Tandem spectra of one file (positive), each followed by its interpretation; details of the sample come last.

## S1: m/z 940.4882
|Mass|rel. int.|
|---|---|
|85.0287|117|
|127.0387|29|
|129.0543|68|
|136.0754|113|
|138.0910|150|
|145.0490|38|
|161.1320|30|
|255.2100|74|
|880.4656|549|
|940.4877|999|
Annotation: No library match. Formula: undetermined. Losses from the precursor: C2H4O2 to 880.4656. Small ions: 161.1320 C12H17+, 138.0910 C8H12NO+, 136.0754 C8H10NO+, 129.0543 C6H9O3+, 127.0387 C6H7O3+, 85.0287 C4H5O2+. Often a marker: 136.0754 (tyrosine immonium); isomers are possible. tR 7.8 min.

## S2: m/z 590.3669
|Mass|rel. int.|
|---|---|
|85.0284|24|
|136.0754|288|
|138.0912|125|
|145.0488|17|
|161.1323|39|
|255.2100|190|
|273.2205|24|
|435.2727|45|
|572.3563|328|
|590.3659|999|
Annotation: Tentative composition C33H52NO8+. (p = 0.65). tR 7.9 min.
Peak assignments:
  85.0284 = C4H5O2+
  136.0754 = C8H10NO+
  138.0912 = C8H12NO+
  145.0488 = C6H9O4+
  161.1323 = C12H17+
  255.2100 = C19H27+
  273.2205 = C19H29O+
  435.2727 = C25H39O6+
  572.3563 = C33H50NO7+
  590.3659 = precursor

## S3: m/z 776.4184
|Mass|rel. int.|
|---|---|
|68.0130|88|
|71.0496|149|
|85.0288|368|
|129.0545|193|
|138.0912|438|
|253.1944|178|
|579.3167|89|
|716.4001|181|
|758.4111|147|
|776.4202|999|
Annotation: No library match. Formula: undetermined. Small ions: 138.0912 C8H12NO+, 129.0545 C6H9O3+, 85.0288 C4H5O2+, 68.0130 C3H2NO+. tR 7.8 min.

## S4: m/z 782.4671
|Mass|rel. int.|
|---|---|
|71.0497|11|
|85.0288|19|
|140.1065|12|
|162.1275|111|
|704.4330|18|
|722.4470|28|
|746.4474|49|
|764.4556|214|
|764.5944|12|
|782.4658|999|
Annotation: Tentative composition C41H68NO13+. (p = 0.61). tR 7.8 min.
Peak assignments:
  71.0497 = C4H7O+
  85.0288 = C4H5O2+
  140.1065 = C8H14NO+
  162.1275 = C11H16N+
  722.4470 = C39H64NO11+
  746.4474 = C41H64NO11+
  764.4556 = C41H66NO12+
  782.4658 = precursor
Candidates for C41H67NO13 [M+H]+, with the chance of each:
  0.16 Tetrafibricin, CC(C(=O)CC(O)CC(O)CC(O)C=CCC(O)CC(O)CC(O)CC(O)C=CCC(O)C=CCC(O)CCCN)C(O)CC=CC=CC=CC=CC(=O)O
  0.84 not listed

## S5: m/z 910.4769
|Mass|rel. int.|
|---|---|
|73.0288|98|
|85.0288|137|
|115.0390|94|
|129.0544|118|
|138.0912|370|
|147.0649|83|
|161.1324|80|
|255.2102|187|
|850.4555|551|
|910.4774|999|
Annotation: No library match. Formula: undetermined. Losses from the precursor: C2H4O2 to 850.4555. Small ions: 161.1324 C12H17+, 147.0649 C6H11O4+, 138.0912 C8H12NO+, 129.0544 C6H9O3+, 115.0390 C5H7O3+. tR 8.0 min.

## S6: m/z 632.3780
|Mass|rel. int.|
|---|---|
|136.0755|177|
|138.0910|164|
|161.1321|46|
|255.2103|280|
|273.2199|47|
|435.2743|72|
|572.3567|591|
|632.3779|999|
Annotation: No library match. Candidate ion formulas, none certain: C35H54NO9+, score 0.74. Under C35H54NO9+: fragments: 572.3567 C33H50NO7+, 435.2743 C25H39O6+, 255.2103 C19H27+, 161.1321 C12H17+. Losses from the precursor: C2H4O2 to 572.3567. tR 8.0 min.

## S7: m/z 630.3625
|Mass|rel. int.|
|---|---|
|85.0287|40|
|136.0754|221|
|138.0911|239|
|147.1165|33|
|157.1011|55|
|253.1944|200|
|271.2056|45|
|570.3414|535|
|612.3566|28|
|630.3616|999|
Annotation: Ion C35H52NO9+, likely [M+H]+ of C35H51NO9; structure open. (p = 0.76). tR 7.8 min.
Peak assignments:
  85.0287 = C4H5O2+
  136.0754 = C8H10NO+
  138.0911 = C8H12NO+
  147.1165 = C11H15+
  157.1011 = C12H13+
  253.1944 = C19H25+
  271.2056 = C19H27O+
  570.3414 = C33H48NO7+
  630.3616 = precursor

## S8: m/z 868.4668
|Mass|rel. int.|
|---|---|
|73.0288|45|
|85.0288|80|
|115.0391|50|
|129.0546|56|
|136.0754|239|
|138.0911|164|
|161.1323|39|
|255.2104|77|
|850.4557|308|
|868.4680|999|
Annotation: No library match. Formula: undetermined. Losses from the precursor: H2O to 850.4557. Small ions: 161.1323 C12H17+, 138.0911 C8H12NO+, 136.0754 C8H10NO+, 129.0546 C6H9O3+, 115.0391 C5H7O3+, 85.0288 C4H5O2+, 73.0288 C3H5O2+. Often a marker: 136.0754 (tyrosine immonium); isomers are possible. tR 7.8 min.

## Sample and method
Species: Solanum pseudoquina
Instrument: Q Exactive Plus
Preparation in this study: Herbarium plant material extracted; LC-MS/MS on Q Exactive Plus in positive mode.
Method: positive mode, Q Exactive Plus
Material: herbarium plant specimen
Data set: RFA Herbarium Solanum samples 2018
MassIVE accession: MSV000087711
